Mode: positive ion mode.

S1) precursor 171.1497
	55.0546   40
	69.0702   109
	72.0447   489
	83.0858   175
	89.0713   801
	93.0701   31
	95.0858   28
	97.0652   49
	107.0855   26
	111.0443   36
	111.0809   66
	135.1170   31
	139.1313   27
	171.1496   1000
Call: [M+H]+ of C9H18N2O; best candidate, uncertain: 3-Cyclohexyl-1,1-dimethylurea, CN(C)C(=O)NC1CCCCC1. Confidence 0.60. Eluted at 14.1 min.
Annotated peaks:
171.1496 precursor
111.0809 C7H11O+ (C2H8N2 lost)
97.0652 C6H9O+ (C3H10N2 lost)
89.0713 C3H9N2O+ (C6H10 lost)
83.0858 C6H11+ (C3H8N2O lost)
72.0447 C3H6NO+ (C6H13N lost)
69.0702 C5H9+
55.0546 C4H7+
Ranked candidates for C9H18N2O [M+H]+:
3-Cyclohexyl-1,1-dimethylurea, CN(C)C(=O)NC1CCCCC1, p=0.60
something else, p=0.40

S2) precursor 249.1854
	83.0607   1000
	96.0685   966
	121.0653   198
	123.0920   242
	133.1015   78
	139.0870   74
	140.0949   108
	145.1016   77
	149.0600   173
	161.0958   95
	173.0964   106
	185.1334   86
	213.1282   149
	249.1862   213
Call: Ion formula C16H25O2+; adduct and structure open. A better scan would help confirm this. Eluted at 14.1 min.

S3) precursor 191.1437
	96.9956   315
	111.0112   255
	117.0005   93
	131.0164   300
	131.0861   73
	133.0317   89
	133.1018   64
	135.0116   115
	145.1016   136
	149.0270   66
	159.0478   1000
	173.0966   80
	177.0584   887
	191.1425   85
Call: Best ion formula, uncertain: C13H19O+. Much of the strong signal is not assigned to this ion. Eluted at 14.2 min.

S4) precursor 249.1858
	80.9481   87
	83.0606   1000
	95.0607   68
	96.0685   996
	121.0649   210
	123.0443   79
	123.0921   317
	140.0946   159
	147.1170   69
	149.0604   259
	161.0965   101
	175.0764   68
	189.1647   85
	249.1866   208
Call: Ion formula C16H25O2+; adduct and structure open. A better scan would help confirm this. Eluted at 14.2 min.

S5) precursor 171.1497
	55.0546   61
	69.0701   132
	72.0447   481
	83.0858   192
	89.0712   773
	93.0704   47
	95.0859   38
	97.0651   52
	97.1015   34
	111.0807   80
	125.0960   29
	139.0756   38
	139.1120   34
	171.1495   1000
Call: [M+H]+ of C9H18N2O; best candidate, uncertain: 3-Cyclohexyl-1,1-dimethylurea, CN(C)C(=O)NC1CCCCC1. Confidence 0.60. Eluted at 14.3 min.
Annotated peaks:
171.1495 precursor
111.0807 C7H11O+ (C2H8N2 lost)
97.1015 C7H13+ (C2H6N2O lost)
97.0651 C6H9O+ (C3H10N2 lost)
95.0859 C7H11+ (C2H8N2O lost)
93.0704 C7H9+ (C2H10N2O lost)
89.0712 C3H9N2O+ (C6H10 lost)
83.0858 C6H11+ (C3H8N2O lost)
72.0447 C3H6NO+ (C6H13N lost)
69.0701 C5H9+
55.0546 C4H7+
Ranked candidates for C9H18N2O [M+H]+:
3-Cyclohexyl-1,1-dimethylurea, CN(C)C(=O)NC1CCCCC1, p=0.60
something else, p=0.40

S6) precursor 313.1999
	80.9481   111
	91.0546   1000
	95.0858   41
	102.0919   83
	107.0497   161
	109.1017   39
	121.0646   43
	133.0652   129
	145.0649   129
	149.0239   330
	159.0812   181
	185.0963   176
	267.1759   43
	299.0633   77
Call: Low-mass fragments fit 107.0497 C7H7O+, 102.0919 C5H12NO+, 91.0546 C7H7+. Eluted at 14.2 min.

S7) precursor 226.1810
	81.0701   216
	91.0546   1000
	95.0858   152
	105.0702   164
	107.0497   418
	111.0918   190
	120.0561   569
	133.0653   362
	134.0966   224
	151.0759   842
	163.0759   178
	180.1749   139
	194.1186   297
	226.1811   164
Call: Likely formula C13H23NO2 ([M+H]+, ion C13H24NO2+). Eluted at 14.1 min.

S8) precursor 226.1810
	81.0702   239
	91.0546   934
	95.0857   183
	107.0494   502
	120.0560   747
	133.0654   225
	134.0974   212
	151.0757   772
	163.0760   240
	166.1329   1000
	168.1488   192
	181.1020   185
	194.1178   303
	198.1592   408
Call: Likely formula C13H23NO2 ([M+H]+, ion C13H24NO2+). Eluted at 14.4 min.

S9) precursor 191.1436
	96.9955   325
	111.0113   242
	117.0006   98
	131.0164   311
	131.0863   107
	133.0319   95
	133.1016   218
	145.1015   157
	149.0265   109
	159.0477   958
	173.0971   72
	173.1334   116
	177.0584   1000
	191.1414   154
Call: Best ion formula, uncertain: C13H19O+. Much of the strong signal is not assigned to this ion. Eluted at 14.1 min.

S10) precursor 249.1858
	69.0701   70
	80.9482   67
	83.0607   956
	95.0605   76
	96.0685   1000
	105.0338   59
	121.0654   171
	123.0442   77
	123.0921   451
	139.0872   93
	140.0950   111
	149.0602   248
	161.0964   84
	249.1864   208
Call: Ion formula C16H25O2+; adduct and structure open. A better scan would help confirm this. Eluted at 14.2 min.

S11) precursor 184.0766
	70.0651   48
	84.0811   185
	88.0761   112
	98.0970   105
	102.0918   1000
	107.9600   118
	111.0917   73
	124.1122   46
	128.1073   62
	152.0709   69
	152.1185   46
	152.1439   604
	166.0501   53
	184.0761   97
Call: Low-mass fragments fit 111.0917 C6H11N2+, 88.0761 C4H10NO+. Eluted at 14.3 min.

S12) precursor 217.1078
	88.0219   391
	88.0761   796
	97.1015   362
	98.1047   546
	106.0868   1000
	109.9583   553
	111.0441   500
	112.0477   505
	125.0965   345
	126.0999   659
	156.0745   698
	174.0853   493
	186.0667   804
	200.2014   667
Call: Neutral losses: CH5N to 186.0667. Low-mass fragments fit 125.0965 C8H13O+, 111.0441 C6H7O2+, 106.0868 C4H12NO2+, 97.1015 C7H13+, 88.0761 C4H10NO+. Eluted at 14.1 min.

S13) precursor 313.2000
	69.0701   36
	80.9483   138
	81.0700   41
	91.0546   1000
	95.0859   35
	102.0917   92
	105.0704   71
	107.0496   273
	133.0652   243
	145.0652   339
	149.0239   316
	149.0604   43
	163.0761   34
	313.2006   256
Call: Low-mass fragments fit 107.0496 C7H7O+, 105.0704 C8H9+, 102.0917 C5H12NO+, 91.0546 C7H7+. Eluted at 14.1 min.

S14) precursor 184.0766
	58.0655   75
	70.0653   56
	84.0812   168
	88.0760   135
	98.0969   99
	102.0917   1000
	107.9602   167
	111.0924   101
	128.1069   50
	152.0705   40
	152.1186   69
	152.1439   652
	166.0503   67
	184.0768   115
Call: Low-mass fragments fit 111.0924 C6H11N2+, 88.0760 C4H10NO+, 58.0655 C3H8N+. Eluted at 14.1 min.

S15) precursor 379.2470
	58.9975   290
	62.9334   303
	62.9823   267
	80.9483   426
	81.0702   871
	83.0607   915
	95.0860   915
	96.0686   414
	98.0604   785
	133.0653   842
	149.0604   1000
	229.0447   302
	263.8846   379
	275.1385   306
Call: Low-mass fragments fit 98.0604 C5H8NO+, 95.0860 C7H11+, 83.0607 C4H7N2+, 81.0702 C6H9+. Eluted at 14.3 min.

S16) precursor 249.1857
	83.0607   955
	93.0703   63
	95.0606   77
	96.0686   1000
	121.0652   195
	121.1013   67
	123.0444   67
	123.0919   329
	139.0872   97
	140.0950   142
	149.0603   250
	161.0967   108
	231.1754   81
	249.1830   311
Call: Ion formula C16H25O2+; adduct and structure open. A better scan would help confirm this. Eluted at 14.3 min.

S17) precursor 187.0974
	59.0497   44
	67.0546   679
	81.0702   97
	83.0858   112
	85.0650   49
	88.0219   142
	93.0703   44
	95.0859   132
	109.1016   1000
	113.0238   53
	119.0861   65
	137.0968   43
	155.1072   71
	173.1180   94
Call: Likely formula C9H14O4 ([M+H]+, ion C9H15O4+). Confidence 0.88. Eluted at 14.3 min.
Annotated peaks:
113.0238 C5H5O3+ (C4H10O lost)
109.1016 C8H13+ (CH2O4 lost)
95.0859 C7H11+ (C2H4O4 lost)
93.0703 C7H9+ (C2H6O4 lost)
85.0650 C5H9O+
83.0858 C6H11+
81.0702 C6H9+
67.0546 C5H7+
59.0497 C3H7O+

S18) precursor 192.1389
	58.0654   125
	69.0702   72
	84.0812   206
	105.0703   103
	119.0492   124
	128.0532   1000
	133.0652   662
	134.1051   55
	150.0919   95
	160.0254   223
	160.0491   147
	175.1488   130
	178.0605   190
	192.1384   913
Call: Ion formula C12H18NO+; adduct and structure open. Eluted at 14.1 min.

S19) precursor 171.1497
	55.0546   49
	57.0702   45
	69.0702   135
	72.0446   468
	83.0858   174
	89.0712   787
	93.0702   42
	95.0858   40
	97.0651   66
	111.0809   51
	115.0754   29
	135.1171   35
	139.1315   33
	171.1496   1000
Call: [M+H]+ of C9H18N2O; best candidate, uncertain: 3-Cyclohexyl-1,1-dimethylurea, CN(C)C(=O)NC1CCCCC1. Confidence 0.60. Eluted at 14.2 min.
Annotated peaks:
171.1496 precursor
111.0809 C7H11O+ (C2H8N2 lost)
97.0651 C6H9O+ (C3H10N2 lost)
95.0858 C7H11+ (C2H8N2O lost)
93.0702 C7H9+ (C2H10N2O lost)
89.0712 C3H9N2O+ (C6H10 lost)
83.0858 C6H11+ (C3H8N2O lost)
72.0446 C3H6NO+ (C6H13N lost)
69.0702 C5H9+
57.0702 C4H9+
55.0546 C4H7+
Ranked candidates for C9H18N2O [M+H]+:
3-Cyclohexyl-1,1-dimethylurea, CN(C)C(=O)NC1CCCCC1, p=0.60
something else, p=0.40

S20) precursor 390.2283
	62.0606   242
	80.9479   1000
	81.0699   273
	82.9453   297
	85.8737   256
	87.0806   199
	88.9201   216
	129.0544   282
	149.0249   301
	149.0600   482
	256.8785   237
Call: Low-mass fragments fit 87.0806 C5H11O+, 81.0699 C6H9+, 62.0606 C2H8NO+. Eluted at 14.2 min.

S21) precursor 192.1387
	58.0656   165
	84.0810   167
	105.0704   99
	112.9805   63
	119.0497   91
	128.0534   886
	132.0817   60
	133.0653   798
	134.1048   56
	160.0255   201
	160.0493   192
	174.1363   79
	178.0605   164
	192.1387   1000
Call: Ion formula C12H18NO+; adduct and structure open. Eluted at 14.2 min.

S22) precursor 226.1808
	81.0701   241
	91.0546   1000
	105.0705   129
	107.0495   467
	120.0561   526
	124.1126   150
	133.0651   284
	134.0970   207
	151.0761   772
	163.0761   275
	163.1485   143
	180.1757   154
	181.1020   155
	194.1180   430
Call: Likely formula C13H23NO2 ([M+H]+, ion C13H24NO2+). Eluted at 14.2 min.

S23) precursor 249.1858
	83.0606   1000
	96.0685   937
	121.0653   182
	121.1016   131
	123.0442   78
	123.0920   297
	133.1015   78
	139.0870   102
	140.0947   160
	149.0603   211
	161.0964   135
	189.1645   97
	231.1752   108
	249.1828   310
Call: Ion formula C16H25O2+; adduct and structure open. A better scan would help confirm this. Eluted at 14.4 min.

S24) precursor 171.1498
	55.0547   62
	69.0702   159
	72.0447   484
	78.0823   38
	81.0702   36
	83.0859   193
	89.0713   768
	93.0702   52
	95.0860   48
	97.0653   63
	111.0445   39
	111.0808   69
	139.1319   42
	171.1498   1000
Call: [M+H]+ of C9H18N2O; best candidate, uncertain: 3-Cyclohexyl-1,1-dimethylurea, CN(C)C(=O)NC1CCCCC1. Confidence 0.59. Eluted at 14.4 min.
Annotated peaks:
171.1498 precursor
111.0808 C7H11O+ (C2H8N2 lost)
97.0653 C6H9O+ (C3H10N2 lost)
95.0860 C7H11+ (C2H8N2O lost)
93.0702 C7H9+ (C2H10N2O lost)
89.0713 C3H9N2O+ (C6H10 lost)
83.0859 C6H11+ (C3H8N2O lost)
81.0702 C6H9+ (C3H10N2O lost)
72.0447 C3H6NO+ (C6H13N lost)
69.0702 C5H9+
55.0547 C4H7+
Ranked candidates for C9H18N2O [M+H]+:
3-Cyclohexyl-1,1-dimethylurea, CN(C)C(=O)NC1CCCCC1, p=0.59
something else, p=0.41

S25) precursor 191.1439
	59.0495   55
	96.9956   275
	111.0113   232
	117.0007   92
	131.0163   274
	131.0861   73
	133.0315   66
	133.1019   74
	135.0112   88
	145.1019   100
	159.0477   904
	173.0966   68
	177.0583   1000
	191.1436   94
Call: Best ion formula, uncertain: C13H19O+. Much of the strong signal is not assigned to this ion. Eluted at 14.4 min.

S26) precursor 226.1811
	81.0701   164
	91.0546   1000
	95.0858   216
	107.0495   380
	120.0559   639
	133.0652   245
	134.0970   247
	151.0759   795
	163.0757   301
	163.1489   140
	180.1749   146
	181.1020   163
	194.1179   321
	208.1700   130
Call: Likely formula C13H23NO2 ([M+H]+, ion C13H24NO2+). Eluted at 14.3 min.

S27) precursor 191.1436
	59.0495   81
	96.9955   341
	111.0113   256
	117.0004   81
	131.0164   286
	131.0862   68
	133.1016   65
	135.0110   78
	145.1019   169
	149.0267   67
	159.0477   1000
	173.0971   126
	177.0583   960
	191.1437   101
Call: Best ion formula, uncertain: C13H19O+. Much of the strong signal is not assigned to this ion. Eluted at 14.3 min.

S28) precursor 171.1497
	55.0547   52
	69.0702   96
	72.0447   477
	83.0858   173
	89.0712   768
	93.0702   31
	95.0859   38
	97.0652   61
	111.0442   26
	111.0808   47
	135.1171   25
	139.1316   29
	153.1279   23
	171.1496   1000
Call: [M+H]+ of C9H18N2O; best candidate, uncertain: 3-Cyclohexyl-1,1-dimethylurea, CN(C)C(=O)NC1CCCCC1. Confidence 0.60. Eluted at 14.2 min.
Annotated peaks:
171.1496 precursor
111.0808 C7H11O+ (C2H8N2 lost)
97.0652 C6H9O+ (C3H10N2 lost)
95.0859 C7H11+ (C2H8N2O lost)
93.0702 C7H9+ (C2H10N2O lost)
89.0712 C3H9N2O+ (C6H10 lost)
83.0858 C6H11+ (C3H8N2O lost)
72.0447 C3H6NO+ (C6H13N lost)
69.0702 C5H9+
55.0547 C4H7+
Ranked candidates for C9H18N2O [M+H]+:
3-Cyclohexyl-1,1-dimethylurea, CN(C)C(=O)NC1CCCCC1, p=0.60
something else, p=0.40

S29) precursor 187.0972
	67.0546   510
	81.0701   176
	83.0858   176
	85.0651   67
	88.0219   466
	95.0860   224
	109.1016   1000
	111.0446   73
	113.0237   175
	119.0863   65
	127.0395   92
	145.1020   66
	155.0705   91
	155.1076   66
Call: Likely formula C9H14O4 ([M+H]+, ion C9H15O4+). Confidence 0.88. Eluted at 14.1 min.
Annotated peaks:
155.0705 C8H11O3+ (CH4O lost)
127.0395 C6H7O3+ (C3H8O lost)
113.0237 C5H5O3+ (C4H10O lost)
111.0446 C6H7O2+ (C3H8O2 lost)
109.1016 C8H13+ (CH2O4 lost)
95.0860 C7H11+ (C2H4O4 lost)
85.0651 C5H9O+
83.0858 C6H11+
81.0701 C6H9+
67.0546 C5H7+

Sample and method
Instrument: Q Exactive
Preparation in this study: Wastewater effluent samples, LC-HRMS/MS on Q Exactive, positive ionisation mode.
Method: positive mode LC-MS/MS Q Exactive
Material: wastewater effluent
Title: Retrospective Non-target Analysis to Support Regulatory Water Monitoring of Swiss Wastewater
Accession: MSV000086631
